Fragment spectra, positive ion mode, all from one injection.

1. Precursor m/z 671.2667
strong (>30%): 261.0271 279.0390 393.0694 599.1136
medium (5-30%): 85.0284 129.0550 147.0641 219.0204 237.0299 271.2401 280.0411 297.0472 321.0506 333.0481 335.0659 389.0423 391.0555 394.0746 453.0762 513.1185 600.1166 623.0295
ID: Small ions: 129.0550 C6H9O3+, 85.0284 C4H5O2+. tR 306 s.

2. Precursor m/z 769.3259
strong (>30%): 407.1160 [C14H24NaO12+] 451.1060 [C15H24NaO14+] 769.3257 [C35H54NaO17+ precursor]
medium (5-30%): 279.0392 389.1048 [C14H22NaO11+] 405.0997 [C14H22NaO12+] 408.1201 433.0974 449.0894 [C15H22NaO14+] 450.0891 452.1130 725.3400
weak (<5%): 321.0512 347.0897 363.0626 365.1069 450.9959 453.1169 485.0753 579.2532 707.3341 726.3434
ID: Likely formula C35H54O17 ([M+Na]+, ion C35H54NaO17+). (p = 0.83). tR 313 s.

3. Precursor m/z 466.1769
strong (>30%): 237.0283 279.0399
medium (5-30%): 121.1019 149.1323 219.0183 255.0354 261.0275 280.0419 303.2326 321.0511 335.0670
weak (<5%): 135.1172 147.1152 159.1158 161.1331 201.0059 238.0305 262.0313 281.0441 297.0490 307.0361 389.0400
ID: Small ions: 149.1323 C11H17+, 121.1019 C9H13+. tR 318 s.

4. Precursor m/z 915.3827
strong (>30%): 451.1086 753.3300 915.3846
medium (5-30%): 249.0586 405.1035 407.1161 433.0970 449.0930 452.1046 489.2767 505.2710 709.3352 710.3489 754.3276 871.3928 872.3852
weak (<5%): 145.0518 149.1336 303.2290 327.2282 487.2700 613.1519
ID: Losses from the precursor: CO2 to 871.3928, C6H10O5 to 753.3300. tR 320 s.

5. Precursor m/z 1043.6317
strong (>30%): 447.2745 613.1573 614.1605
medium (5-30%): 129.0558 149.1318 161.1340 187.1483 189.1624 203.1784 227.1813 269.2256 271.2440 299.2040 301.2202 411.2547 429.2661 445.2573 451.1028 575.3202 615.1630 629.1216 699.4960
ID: Unknown. tR 324 s.

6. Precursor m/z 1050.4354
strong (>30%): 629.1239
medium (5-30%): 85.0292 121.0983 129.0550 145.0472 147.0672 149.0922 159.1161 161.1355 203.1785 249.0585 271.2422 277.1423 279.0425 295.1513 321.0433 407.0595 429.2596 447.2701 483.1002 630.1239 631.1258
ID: Small ions: 149.0922 C5H13N2O3+, 129.0550 C6H9O3+. tR 328 s.

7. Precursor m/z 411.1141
strong (>30%): 85.0287 [C4H5O2+] 127.0399 [C6H7O3+] 145.0491 [C6H9O4+]
medium (5-30%): 69.0341 [C4H5O+] 81.0363 86.0337 87.0082 [C3H3O3+] 97.0292 [C5H5O2+] 99.0441 [C5H7O2+] 105.0176 [C3H5O4+] 109.0278 [C6H5O2+] 128.0418 129.0183 [C5H5O4+] 147.0286 [C5H7O5+] 159.0281 [C6H7O5+] 171.0311 189.0409 231.0502 [C9H11O7+] 249.0641 409.2530
ID: Ion formula probably C15H23O13+. (p = 0.80). tR 330 s.
Possible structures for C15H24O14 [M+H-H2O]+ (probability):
  O=C(O)CC(=O)OCC1OC(OC2C(CO)OC(O)C(O)C2O)C(O)C(O)C1O (in silico) (11%)
  O=C(O)CC(=O)OCC1OC(OCC2OC(O)C(O)C(O)C2O)C(O)C(O)C1O (in silico) (6%)
  not listed (83%)

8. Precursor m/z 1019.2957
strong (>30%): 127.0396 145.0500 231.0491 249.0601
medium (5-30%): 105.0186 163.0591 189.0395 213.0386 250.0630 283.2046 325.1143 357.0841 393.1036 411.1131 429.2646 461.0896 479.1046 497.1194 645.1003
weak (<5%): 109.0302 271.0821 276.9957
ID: Small ions: 145.0500 C6H9O4+, 127.0396 C6H7O3+, 105.0186 C3H5O4+. tR 331 s.

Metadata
Source given for the study: food metagenome
Mass spectrometer: maXis
Study design: Global FoodOmics survey of thousands of food and beverage samples, ethanol-extracted and profiled by untargeted LC-MS/MS. It includes a cider fermentation time series of apple juice and skin sampled over fermentation days across orchards and apple varieties.
Sample metadata: method: C18 reverse phase, positive ESI, maXis Impact HD; material: food; extract: ethanol-water
Dataset: GFOP - Food - Plate1-26;28
Tags: Food, Global FoodOmics, GFOP, Beverage
